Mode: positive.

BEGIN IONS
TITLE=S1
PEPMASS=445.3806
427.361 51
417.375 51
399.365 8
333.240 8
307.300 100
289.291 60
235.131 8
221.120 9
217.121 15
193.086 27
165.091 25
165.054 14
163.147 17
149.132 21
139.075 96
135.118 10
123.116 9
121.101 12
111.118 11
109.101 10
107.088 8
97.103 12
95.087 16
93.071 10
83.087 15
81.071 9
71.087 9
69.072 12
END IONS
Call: Candidate ion formulas, none certain: C28H49N2O2+ (58% of fragment height). By mass alone: 149.132 C11H17+, 135.118 C10H15+, 123.116 C9H15+, 121.101 C9H13+, 109.101 C8H13+, 81.071 C6H9+. Retention time: 403 s.

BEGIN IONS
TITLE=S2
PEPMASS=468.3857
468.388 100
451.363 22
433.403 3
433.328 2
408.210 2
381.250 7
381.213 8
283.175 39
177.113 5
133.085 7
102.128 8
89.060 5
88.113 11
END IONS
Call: By mass alone: 102.128 C6H16N+, 89.060 C4H9O2+, 88.113 C5H14N+. Retention time: 822 s.

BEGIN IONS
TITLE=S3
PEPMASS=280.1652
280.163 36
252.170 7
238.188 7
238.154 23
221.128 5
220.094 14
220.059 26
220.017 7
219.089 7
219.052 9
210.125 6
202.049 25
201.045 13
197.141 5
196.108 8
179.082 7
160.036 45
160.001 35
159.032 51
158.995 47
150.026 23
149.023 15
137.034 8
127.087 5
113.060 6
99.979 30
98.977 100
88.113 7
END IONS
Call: Losses from the precursor: C2H2O to 238.154. By mass alone: 113.060 C6H9O2+, 88.113 C5H14N+. Retention time: 1114 s.

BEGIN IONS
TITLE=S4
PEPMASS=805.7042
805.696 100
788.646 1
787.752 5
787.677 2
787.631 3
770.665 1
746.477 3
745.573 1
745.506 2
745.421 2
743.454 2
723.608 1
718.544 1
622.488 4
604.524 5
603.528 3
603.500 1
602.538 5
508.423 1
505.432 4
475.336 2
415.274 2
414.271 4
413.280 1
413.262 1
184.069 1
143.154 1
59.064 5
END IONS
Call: Losses from the precursor: H2O + NH3 to 770.665. By mass alone: 143.154 C8H19N2+. Retention time: 574 s.

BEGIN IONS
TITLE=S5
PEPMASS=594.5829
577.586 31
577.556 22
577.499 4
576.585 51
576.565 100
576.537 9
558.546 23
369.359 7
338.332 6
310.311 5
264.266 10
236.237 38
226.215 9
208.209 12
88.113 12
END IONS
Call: Tentative composition C38H76NO3+. Retention time: 483 s.

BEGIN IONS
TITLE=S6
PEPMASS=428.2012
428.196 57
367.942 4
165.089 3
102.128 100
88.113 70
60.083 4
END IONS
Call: By mass alone: 102.128 C6H16N+, 88.113 C5H14N+. Retention time: 674 s.

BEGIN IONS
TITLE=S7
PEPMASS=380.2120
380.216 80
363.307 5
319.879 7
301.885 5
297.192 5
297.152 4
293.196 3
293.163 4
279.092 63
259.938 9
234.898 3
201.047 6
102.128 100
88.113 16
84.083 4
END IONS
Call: By mass alone: 102.128 C6H16N+, 88.113 C5H14N+. Retention time: 818 s.

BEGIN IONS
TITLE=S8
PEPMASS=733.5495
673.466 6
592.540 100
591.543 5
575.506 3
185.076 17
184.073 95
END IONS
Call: Tentative composition C39H78N2O8P+. Retention time: 424 s.
Peaks:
m/z 592.540 C34H75NO4P+
m/z 591.543 C37H71N2O3+
m/z 184.073 C5H15NO4P+

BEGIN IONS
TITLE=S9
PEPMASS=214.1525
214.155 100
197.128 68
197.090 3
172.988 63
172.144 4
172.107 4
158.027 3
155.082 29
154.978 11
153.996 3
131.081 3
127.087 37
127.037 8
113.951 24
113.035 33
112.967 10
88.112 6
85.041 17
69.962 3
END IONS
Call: C10H20N3O2+; most likely C10H19N3O2 as [M+H]+. No structure assigned. Retention time: 732 s.
Peaks:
m/z 214.155 precursor
m/z 197.128 C10H17N2O2+
m/z 172.144 C8H18N3O+
m/z 155.082 C7H11N2O2+
m/z 131.081 C5H11N2O2+
m/z 127.087 C6H11N2O+
m/z 113.035 C4H5N2O2+
m/z 88.112 C5H14N+
m/z 85.041 C3H5N2O+

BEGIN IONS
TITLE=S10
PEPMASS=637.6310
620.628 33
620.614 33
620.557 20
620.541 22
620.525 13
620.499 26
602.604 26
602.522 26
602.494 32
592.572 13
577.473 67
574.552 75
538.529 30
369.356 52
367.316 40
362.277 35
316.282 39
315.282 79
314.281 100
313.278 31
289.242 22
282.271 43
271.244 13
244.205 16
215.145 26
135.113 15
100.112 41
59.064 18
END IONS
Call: Losses from the precursor: C2H7N to 592.572. By mass alone: 100.112 C6H14N+. Retention time: 448 s.

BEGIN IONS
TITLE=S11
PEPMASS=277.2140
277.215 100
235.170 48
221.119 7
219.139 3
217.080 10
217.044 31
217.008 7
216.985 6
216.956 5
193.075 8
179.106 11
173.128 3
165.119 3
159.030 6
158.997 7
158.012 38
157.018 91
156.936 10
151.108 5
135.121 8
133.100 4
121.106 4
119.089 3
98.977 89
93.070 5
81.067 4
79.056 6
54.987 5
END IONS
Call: By mass alone: 151.108 C5H15N2O3+, 93.070 C7H9+. Retention time: 566 s.

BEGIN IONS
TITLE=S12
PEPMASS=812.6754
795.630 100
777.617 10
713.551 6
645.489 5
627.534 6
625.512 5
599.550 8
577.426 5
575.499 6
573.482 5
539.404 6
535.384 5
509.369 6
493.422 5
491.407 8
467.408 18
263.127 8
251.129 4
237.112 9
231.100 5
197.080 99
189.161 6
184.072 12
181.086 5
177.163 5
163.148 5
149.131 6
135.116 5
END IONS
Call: Tentative composition C51H90NO6+. A better scan would help confirm this. Retention time: 565 s.
Peaks:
m/z 627.534 C41H71O4+
m/z 491.407 C31H55O4+
m/z 467.408 C29H55O4+
m/z 263.127 C15H19O4+
m/z 251.129 C14H19O4+
m/z 237.112 C13H17O4+
m/z 197.080 C10H13O4+
m/z 184.072 C9H12O4+•
m/z 181.086 C10H13O3+
m/z 177.163 C13H21+
m/z 163.148 C12H19+

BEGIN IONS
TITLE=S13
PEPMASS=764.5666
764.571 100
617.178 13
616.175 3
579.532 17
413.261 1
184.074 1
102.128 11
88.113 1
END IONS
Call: By mass alone: 102.128 C6H16N+, 88.113 C5H14N+. Retention time: 931 s.

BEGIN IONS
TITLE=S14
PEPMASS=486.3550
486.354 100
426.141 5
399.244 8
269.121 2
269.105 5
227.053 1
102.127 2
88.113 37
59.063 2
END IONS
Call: By mass alone: 102.127 C6H16N+, 88.113 C5H14N+. Retention time: 928 s.

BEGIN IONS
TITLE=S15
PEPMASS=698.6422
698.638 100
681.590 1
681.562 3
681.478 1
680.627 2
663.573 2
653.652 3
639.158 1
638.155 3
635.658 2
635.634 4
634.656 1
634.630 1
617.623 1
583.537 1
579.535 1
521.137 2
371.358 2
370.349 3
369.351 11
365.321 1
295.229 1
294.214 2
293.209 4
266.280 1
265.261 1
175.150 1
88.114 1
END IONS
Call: A weak lead: Cer 44:2;O2, C44H85NO3, [M+Na]+. Another ion of the same compound would help confirm this. Retention time: 533 s.
Peaks:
m/z 698.638 precursor
m/z 635.634 C42H83O3+
m/z 634.630 C43H81NNa+
m/z 370.349 C26H44N+
m/z 365.321 C27H41+
m/z 293.209 C16H30NaO3+

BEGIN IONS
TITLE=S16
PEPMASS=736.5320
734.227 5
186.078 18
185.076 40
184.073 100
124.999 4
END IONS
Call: C42H75NO7P+; most likely C42H74NO7P as [M+H]+. No structure assigned. Retention time: 390 s.
Peaks:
m/z 184.073 C5H15NO4P+

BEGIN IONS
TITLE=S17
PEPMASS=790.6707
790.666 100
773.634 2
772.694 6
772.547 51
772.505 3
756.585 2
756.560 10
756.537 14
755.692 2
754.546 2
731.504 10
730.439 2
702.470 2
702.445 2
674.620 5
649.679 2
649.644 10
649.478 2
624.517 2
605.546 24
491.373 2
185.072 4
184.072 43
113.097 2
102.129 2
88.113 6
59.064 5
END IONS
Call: Tentative composition C45H93NO7P+. Retention time: 542 s.

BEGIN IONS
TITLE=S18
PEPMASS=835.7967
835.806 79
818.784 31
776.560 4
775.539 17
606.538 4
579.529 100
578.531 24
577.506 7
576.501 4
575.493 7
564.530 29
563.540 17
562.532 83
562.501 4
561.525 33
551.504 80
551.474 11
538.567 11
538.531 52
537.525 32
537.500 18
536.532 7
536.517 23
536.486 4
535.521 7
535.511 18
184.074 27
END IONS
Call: Tentative composition C53H104NO5+. What was isolated is the M+1 isotope of that ion. Retention time: 646 s.

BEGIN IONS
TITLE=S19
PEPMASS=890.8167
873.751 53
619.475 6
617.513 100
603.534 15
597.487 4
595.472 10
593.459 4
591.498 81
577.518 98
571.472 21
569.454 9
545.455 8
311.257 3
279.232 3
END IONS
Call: Tentative composition C56H108NO6+. The call may need more than this one scan. Retention time: 573 s.
Peaks:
m/z 603.534 C39H71O4+
m/z 591.498 C37H67O5+
m/z 577.518 C37H69O4+

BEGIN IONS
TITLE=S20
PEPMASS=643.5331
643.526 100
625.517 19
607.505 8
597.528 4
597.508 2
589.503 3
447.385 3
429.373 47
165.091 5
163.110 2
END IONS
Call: C41H71O5+; most likely C41H70O5 as [M+H]+. No structure assigned. Retention time: 383 s.
Peaks:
m/z 643.526 precursor
m/z 625.517 C41H69O4+
m/z 447.385 C29H51O3+
m/z 429.373 C29H49O2+
m/z 165.091 C10H13O2+

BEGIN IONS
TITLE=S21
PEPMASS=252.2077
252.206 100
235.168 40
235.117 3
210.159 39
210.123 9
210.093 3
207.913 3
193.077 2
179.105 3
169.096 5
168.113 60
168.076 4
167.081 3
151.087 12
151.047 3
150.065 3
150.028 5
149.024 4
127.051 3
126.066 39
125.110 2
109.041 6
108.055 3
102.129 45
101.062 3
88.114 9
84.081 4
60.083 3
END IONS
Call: Candidate ion formulas, none certain: C14H26N3O+ (52% of fragment height). By mass alone: 151.087 C8H11N2O+, 126.066 C5H8N3O+, 102.129 C6H16N+, 84.081 C5H10N+. Retention time: 1024 s.

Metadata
Source: Homo sapiens
Treatment: peak exercise
Material: plasma
Method: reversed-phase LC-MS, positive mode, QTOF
Clinical group: healthy control
Project: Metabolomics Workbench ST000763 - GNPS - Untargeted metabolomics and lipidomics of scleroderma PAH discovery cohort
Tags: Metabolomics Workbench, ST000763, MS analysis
